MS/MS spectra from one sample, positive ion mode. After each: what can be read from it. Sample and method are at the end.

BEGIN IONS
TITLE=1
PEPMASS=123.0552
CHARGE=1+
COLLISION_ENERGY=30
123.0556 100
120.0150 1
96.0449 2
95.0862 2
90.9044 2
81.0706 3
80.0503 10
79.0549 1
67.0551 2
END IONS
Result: [M+H]+ of C6H6N2O, probably Nicotinamide, NC(=O)c1cccnc1. Likely class: Pyridines and derivatives. RT = 14.1 min.
Annotated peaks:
  67.0551: C5H7+ (loss of CN2O)
  80.0503: C5H6N+ (loss of HNCO)
  96.0449: C5H6NO+ (loss of HCN)
  123.0556: C6H7N2O+ (precursor)
Possible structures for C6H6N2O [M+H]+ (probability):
  0.88 Nicotinamide, NC(=O)c1cccnc1
  0.06 Isonicotinamide, NC(=O)c1ccncc1
  0.06 none of these

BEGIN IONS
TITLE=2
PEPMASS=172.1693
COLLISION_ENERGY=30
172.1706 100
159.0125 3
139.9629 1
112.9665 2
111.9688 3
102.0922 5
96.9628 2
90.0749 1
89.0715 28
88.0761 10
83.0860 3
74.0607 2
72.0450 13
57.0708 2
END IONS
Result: Ion C10H22NO+, likely [M+H]+ of C10H21NO; structure open. RT = 14.2 min

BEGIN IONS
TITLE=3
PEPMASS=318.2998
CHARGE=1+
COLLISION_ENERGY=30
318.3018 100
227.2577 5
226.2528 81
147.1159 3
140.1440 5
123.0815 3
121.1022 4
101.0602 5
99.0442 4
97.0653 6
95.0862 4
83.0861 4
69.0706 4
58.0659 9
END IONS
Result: Best ion formula, uncertain: C18H40NO3+. This spectrum alone may not be enough to confirm it. RT = 14.2 min.
Annotated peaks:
  58.0659: C3H8N+
  69.0706: C5H9+
  83.0861: C6H11+
  95.0862: C7H11+
  97.0653: C6H9O+
  99.0442: C5H7O2+
  101.0602: C5H9O2+
  121.1022: C9H13+
  123.0815: C8H11O+
  140.1440: C9H18N+
  226.2528: C15H32N+ (loss of C3H8O3)
  318.3018: C18H40NO3+ (precursor)

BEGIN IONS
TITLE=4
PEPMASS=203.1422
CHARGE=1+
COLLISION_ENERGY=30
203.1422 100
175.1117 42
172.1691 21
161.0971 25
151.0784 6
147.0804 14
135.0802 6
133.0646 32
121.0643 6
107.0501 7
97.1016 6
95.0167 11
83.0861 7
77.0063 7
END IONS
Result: Losses from the precursor: C2H4 to 175.1117, C3H6 to 161.0971, C4H8 to 147.0804, C5H8 to 135.0802. Small ions: 97.1016 C7H13+, 83.0861 C6H11+. RT = 14.2 min

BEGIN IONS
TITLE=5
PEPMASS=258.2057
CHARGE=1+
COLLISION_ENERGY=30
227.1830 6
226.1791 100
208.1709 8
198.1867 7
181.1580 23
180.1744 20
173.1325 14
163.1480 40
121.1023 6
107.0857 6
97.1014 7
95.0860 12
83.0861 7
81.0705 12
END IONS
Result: Ion C14H28NO3+, likely [M+H]+ of C14H27NO3; structure open. RT = 14.2 min

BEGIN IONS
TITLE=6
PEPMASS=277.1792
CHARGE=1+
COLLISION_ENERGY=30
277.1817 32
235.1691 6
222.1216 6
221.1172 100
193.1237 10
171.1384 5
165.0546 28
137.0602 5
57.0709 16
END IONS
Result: Ion C17H25O3+, likely [M+H]+ of C17H24O3; structure open. RT = 14.1 min.
Annotated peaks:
  57.0709: C4H9+
  137.0602: C8H9O2+
  165.0546: C9H9O3+
  171.1384: C10H19O2+
  193.1237: C12H17O2+ (loss of C5H8O)
  221.1172: C13H17O3+ (loss of C4H8)
  277.1817: C17H25O3+ (precursor)

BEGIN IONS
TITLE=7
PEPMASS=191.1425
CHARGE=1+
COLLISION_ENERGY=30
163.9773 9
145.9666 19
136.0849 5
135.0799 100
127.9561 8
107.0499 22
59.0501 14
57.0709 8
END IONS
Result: Ion formula C13H19O+; adduct and structure open. This ion alone may not settle the call. RT = 14.2 min

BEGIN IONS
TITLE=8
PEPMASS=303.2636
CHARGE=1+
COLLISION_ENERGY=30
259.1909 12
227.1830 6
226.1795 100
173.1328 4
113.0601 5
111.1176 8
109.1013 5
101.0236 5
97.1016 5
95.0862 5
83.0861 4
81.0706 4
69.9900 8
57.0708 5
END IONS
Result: Small ions: 111.1176 C8H15+, 95.0862 C7H11+. RT = 14.2 min

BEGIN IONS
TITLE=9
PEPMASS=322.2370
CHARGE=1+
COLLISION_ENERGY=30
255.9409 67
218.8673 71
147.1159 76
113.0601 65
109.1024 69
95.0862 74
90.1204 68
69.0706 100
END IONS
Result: Ion C19H32NO3+, likely [M+NH4]+ of C19H28O3; structure open. RT = 14.2 min.
Annotated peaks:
  69.0706: C5H9+
  95.0862: C7H11+
  109.1024: C8H13+
  113.0601: C6H9O2+
Possible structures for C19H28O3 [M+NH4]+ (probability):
  0.35 4 hydroxytestosterone, CC12CCC(=O)C(O)=C1CCC1C2CCC2(C)C(O)CCC12
  0.04 CC(C)(O)c1ccc2c(c1)C(O)CC1C(C)(O)CCCC21C
  0.61 none of these

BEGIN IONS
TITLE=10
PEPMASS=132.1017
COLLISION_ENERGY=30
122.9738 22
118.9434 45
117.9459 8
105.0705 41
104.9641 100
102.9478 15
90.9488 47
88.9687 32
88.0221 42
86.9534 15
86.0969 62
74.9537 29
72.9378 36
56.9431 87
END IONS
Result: Ion formula C6H14NO2+; adduct and structure open. Some main peaks are unassigned, so the spectrum may be mixed. RT = 14.2 min

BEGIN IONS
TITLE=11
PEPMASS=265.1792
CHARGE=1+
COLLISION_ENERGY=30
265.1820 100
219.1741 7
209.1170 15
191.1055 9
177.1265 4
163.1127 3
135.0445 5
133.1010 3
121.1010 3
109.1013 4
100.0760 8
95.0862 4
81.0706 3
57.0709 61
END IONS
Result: Ion C16H25O3+, likely [M+H]+ of C16H24O3; structure open. RT = 14.2 min.
Annotated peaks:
  57.0709: C4H9+
  81.0706: C6H9+
  95.0862: C7H11+
  109.1013: C8H13+
  121.1010: C9H13+
  133.1010: C10H13+
  135.0445: C8H7O2+
  163.1127: C11H15O+
  209.1170: C12H17O3+ (loss of C4H8)
  265.1820: C16H25O3+ (precursor)

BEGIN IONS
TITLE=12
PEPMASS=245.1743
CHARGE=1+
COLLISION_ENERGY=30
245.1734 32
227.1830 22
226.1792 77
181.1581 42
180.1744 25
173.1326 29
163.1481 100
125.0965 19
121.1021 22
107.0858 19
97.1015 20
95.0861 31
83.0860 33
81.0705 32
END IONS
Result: Tentatively Brassylic acid, O=C(O)CCCCCCCCCCCC(=O)O or a related isomer (C13H24O4, [M+H]+). RT = 14.2 min.
Annotated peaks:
  81.0705: C6H9+
  83.0860: C6H11+
  95.0861: C7H11+
  97.1015: C7H13+
  107.0858: C8H11+
  121.1021: C9H13+
  125.0965: C8H13O+
  163.1481: C12H19+ (loss of CH6O4)
  173.1326: C13H17+ (loss of H8O4)
  245.1734: C13H25O4+ (precursor)
Possible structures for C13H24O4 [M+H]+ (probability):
  0.48 Brassylic acid, O=C(O)CCCCCCCCCCCC(=O)O
  0.52 none of these

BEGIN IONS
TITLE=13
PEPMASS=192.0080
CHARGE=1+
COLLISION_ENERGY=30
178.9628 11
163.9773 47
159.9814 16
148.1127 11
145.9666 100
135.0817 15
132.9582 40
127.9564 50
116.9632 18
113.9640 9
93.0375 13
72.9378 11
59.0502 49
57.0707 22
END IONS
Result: Reads as inorganic or metal-containing ion. RT = 14.1 min

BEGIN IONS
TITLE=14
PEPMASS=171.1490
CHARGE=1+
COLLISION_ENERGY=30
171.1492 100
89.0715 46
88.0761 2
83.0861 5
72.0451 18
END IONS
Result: [M+H]+ of C9H18N2O; best candidate, uncertain: 3-Cyclohexyl-1,1-dimethylurea, CN(C)C(=O)NC1CCCCC1. RT = 14.2 min.
Annotated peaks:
  72.0451: C3H6NO+ (loss of C6H13N)
  83.0861: C6H11+ (loss of C3H8N2O)
  88.0761: C4H10NO+ (loss of C5H9N)
  89.0715: C3H9N2O+ (loss of C6H10)
  171.1492: C9H19N2O+ (precursor)
Possible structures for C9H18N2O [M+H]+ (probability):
  0.65 3-Cyclohexyl-1,1-dimethylurea, CN(C)C(=O)NC1CCCCC1
  0.35 none of these

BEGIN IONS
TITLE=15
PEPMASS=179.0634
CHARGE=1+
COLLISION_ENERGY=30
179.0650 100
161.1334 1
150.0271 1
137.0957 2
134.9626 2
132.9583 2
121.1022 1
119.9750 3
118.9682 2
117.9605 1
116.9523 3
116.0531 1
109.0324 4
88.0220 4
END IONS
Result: No confident match or formula. RT = 14.2 min

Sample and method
Species: Homo sapiens
Acquired on: Agilent 6545 QTOF
Genotype: KDM2B knockdown (shKDM2B)
Material: breast cancer cells
Strain: MDA-MB-231
Extract: 80% methanol
Run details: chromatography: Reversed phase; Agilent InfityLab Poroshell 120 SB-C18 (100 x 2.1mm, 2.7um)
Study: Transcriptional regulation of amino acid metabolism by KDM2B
